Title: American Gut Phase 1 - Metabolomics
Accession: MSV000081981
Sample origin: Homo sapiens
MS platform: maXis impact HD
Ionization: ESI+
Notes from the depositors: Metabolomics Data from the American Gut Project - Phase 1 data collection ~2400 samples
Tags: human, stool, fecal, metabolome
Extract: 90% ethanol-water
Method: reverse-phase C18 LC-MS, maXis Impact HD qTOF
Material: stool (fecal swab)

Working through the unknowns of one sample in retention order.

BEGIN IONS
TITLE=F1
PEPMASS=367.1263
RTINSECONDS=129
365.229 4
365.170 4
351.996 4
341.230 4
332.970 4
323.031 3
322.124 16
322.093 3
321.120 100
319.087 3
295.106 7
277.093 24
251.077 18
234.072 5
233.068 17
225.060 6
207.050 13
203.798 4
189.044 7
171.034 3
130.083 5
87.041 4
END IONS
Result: C18H18F3N2O3+; most likely C18H17F3N2O3 as [M+H]+. No structure assigned. A better scan would help confirm this.
Structure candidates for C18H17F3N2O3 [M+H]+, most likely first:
- Ridogrel, O=C(O)CCCCON=C(c1cccnc1)c1cccc(C(F)(F)F)c1: 0.25
- something else: 0.75
Peak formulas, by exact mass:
- 321.120 C17H16F3N2O+ loss of CH2O2
- 277.093 C15H12F3N2+ loss of C3H6O3
- 251.077 C13H10F3N2+
- 233.068 C15H9N2O+
- 225.060 C11H8F3N2+

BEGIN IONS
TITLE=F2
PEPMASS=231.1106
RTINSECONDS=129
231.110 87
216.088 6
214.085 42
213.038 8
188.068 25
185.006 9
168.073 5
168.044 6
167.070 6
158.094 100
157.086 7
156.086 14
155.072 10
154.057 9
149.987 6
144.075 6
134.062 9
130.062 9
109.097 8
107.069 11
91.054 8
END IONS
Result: Tentatively Tetrahydroharman-3-carboxylic acid, CC1NC(C(=O)O)Cc2c1[nH]c1ccccc21 (C13H14N2O2, [M+H]+).
Structure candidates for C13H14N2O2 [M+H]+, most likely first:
- Tetrahydroharman-3-carboxylic acid, CC1NC(C(=O)O)Cc2c1[nH]c1ccccc21: 0.57
- CC1c2c([nH]c3ccccc23)CNC1C(=O)O: 0.13
- something else: 0.30
Peak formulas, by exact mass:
- 231.110 C13H15N2O2+ (precursor)
- 214.085 C13H12NO2+ loss of NH3
- 188.068 C11H10NO2+ loss of C2H5N
- 168.044 C11H6NO+ loss of C2H9NO
- 158.094 C11H12N+ loss of C2H3NO2
- 91.054 C7H7+

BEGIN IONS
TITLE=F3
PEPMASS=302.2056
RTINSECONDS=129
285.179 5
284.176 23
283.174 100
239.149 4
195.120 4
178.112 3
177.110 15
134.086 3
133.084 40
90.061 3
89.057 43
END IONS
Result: Probably not a sample metabolite as such: magnesium adduct ion, MgC16H31O2Na+.

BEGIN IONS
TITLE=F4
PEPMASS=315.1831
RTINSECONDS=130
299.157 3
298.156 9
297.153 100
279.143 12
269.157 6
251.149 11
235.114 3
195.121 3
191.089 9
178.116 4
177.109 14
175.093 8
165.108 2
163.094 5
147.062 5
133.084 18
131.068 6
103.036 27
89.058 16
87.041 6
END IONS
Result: Probably not a sample metabolite as such: magnesium adduct ion, MgC15H31O3S+.

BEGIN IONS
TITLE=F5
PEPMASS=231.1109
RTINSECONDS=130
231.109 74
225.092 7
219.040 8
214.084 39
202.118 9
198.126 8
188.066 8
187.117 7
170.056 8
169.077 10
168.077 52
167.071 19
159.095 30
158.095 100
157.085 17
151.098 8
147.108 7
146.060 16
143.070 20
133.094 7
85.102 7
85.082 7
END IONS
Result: Tentatively Tetrahydroharman-3-carboxylic acid, CC1NC(C(=O)O)Cc2c1[nH]c1ccccc21 (C13H14N2O2, [M+H]+). Likely class: Harmala alkaloids. A better scan would help confirm this.
Structure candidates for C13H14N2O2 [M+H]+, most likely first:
- Tetrahydroharman-3-carboxylic acid, CC1NC(C(=O)O)Cc2c1[nH]c1ccccc21: 0.70
- something else: 0.30
Peak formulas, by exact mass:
- 231.109 C13H15N2O2+ (precursor)
- 214.084 C13H12NO2+ loss of NH3
- 158.095 C11H12N+ loss of C2H3NO2
- 146.060 C9H8NO+ loss of C4H7NO

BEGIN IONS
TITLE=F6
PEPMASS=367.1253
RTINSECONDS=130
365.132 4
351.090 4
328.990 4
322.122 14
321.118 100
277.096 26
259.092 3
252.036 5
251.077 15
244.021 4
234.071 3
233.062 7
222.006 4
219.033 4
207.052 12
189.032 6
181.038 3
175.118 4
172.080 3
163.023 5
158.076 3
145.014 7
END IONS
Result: Best ion formula, uncertain: C20H19N2O5+. A better scan would help confirm this.
Peak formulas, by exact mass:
- 321.118 C19H17N2O3+ loss of CH2O2
- 277.096 C17H13N2O2+ loss of C3H6O3
- 145.014 C5H5O5+

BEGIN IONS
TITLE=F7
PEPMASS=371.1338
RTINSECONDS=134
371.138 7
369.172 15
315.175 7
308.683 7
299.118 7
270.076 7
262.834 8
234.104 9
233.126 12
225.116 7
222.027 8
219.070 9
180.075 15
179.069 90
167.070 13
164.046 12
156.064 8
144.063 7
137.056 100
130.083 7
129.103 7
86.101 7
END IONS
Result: Candidate ion formulas, none certain: C18H19N4O5+, score 0.15. Fragments with one fitting formula: 129.103 C6H13N2O+.

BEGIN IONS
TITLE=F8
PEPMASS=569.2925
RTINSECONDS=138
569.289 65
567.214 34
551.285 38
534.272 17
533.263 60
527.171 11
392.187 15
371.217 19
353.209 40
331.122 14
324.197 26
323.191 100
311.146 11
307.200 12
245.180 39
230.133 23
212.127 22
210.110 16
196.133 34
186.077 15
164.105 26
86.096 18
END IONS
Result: Fragments with one fitting formula: 86.096 C5H12N+. Often a marker: 86.096 (leucine or isoleucine immonium); isomers are possible.

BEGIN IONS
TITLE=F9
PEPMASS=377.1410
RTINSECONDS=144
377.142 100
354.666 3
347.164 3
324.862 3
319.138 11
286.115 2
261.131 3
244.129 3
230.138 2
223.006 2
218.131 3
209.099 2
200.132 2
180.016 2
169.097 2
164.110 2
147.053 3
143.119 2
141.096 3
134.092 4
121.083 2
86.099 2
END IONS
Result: Best ion formula, uncertain: C14H26NaO10+. A better scan would help confirm this.

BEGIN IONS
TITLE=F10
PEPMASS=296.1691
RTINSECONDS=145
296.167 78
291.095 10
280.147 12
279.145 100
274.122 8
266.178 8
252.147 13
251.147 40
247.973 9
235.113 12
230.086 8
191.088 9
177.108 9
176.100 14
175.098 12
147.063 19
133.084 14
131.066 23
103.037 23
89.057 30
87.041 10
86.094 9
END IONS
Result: Best ion formula, uncertain: C15H23N2O4+. What was isolated is the M+1 isotope of that ion.

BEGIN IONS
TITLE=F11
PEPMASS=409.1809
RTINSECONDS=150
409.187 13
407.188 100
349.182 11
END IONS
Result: Best ion formula, uncertain: C22H25N4O4+. A better scan would help confirm this. Much of the strong signal is not assigned to this ion.

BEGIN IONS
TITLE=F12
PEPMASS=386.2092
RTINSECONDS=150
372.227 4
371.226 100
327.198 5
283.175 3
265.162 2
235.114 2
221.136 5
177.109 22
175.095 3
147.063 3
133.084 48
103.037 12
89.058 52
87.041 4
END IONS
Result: Probably not a sample metabolite as such: magnesium adduct ion, MgC13H34N2O9+. A better scan would help confirm this.

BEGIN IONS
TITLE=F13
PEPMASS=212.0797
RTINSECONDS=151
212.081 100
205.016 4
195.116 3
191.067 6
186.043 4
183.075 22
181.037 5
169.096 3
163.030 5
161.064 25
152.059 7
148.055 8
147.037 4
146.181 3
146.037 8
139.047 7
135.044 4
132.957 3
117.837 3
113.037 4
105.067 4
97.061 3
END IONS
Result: Best ion formula, uncertain: C12H10N3O+. A better scan would help confirm this.

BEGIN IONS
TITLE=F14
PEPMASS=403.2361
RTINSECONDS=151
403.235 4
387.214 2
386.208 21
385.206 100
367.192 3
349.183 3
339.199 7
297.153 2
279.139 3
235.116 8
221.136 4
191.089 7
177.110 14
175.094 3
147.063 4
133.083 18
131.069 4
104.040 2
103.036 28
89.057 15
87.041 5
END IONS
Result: Probably not a sample metabolite as such: magnesium adduct ion, MgC14H36N4O6Na+.

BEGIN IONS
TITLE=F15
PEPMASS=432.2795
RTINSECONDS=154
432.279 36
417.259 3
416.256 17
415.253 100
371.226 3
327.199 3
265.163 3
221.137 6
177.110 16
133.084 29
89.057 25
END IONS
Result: [M+NH4]+ of C18H38O10, probably Nonaethylene glycol, OCCOCCOCCOCCOCCOCCOCCOCCOCCO. Likely class: Organooxygen compounds.
Structure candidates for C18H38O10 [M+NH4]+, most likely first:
- Nonaethylene glycol, OCCOCCOCCOCCOCCOCCOCCOCCOCCO: 0.87
- something else: 0.13
Peak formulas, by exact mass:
- 432.279 C18H42NO10+ (precursor)
- 415.253 C18H39O10+ loss of NH3
- 221.137 C10H21O5+ from *CCOCCOCCOCCOCCO
- 177.110 C8H17O4+ from *CCOCCOCCOCCO
- 89.057 C4H9O2+ from *CCOCCO

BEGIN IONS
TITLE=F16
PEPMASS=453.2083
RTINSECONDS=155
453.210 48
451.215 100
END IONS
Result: Composition C18H38KO10+; not identified further. This ion alone may not settle the call. Much of the strong signal is not assigned to this ion.

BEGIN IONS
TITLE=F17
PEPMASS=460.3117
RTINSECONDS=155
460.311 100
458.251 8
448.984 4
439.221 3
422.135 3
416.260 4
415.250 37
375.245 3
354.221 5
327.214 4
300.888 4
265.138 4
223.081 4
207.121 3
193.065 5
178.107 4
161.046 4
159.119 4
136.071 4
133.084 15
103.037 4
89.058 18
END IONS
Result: Mass differences fit C2H7N to 415.250. Fragments with one fitting formula: 103.037 C4H7O3+, 89.058 C4H9O2+. Often a marker: 89.058 (polyethylene glycol unit); isomers are possible.

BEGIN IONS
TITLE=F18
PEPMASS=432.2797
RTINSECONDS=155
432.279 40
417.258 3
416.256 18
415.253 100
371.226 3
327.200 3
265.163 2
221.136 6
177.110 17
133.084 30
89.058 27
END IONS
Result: [M+NH4]+ of C18H38O10, probably Nonaethylene glycol, OCCOCCOCCOCCOCCOCCOCCOCCOCCO. Likely class: Organooxygen compounds.
Structure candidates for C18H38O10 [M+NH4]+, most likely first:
- Nonaethylene glycol, OCCOCCOCCOCCOCCOCCOCCOCCOCCO: 0.87
- something else: 0.13
Peak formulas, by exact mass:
- 432.279 C18H42NO10+ (precursor)
- 415.253 C18H39O10+ loss of NH3
- 221.136 C10H21O5+ from *CCOCCOCCOCCOCCO
- 177.110 C8H17O4+ from *CCOCCOCCOCCO
- 89.058 C4H9O2+ from *CCOCCO

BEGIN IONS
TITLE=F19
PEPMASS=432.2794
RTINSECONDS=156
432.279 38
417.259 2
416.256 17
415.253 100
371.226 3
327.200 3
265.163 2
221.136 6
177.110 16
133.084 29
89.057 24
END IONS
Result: [M+NH4]+ of C18H38O10, probably Nonaethylene glycol, OCCOCCOCCOCCOCCOCCOCCOCCOCCO.
Structure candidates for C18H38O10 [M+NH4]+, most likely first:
- Nonaethylene glycol, OCCOCCOCCOCCOCCOCCOCCOCCOCCO: 0.87
- something else: 0.13
Peak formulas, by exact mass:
- 432.279 C18H42NO10+ (precursor)
- 415.253 C18H39O10+ loss of NH3
- 221.136 C10H21O5+ from *CCOCCOCCOCCOCCO
- 177.110 C8H17O4+ from *CCOCCOCCOCCO
- 89.057 C4H9O2+ from *CCOCCO

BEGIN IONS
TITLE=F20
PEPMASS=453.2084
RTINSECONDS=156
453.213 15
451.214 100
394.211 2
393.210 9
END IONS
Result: Composition C18H38KO10+; not identified further. This ion alone may not settle the call. Much of the strong signal is not assigned to this ion.

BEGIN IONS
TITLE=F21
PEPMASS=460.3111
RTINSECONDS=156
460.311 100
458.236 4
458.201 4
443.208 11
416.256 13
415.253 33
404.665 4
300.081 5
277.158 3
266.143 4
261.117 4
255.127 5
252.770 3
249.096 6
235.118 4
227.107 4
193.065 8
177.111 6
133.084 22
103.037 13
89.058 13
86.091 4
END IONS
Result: Mass differences fit C2H7N to 415.253. Fragments with one fitting formula: 103.037 C4H7O3+, 89.058 C4H9O2+. Often a marker: 89.058 (polyethylene glycol unit); isomers are possible.

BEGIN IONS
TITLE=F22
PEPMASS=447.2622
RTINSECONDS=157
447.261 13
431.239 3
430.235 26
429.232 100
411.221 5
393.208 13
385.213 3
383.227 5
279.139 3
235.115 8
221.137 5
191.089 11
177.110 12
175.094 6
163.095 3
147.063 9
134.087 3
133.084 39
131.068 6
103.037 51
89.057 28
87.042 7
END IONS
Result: Candidate ion formulas, none certain: C20H39N4O5S+, score 0.29. Fragments with one fitting formula: 103.037 C4H7O3+, 89.057 C4H9O2+, 87.042 C4H7O2+. Often a marker: 89.057 (polyethylene glycol unit); isomers are possible.
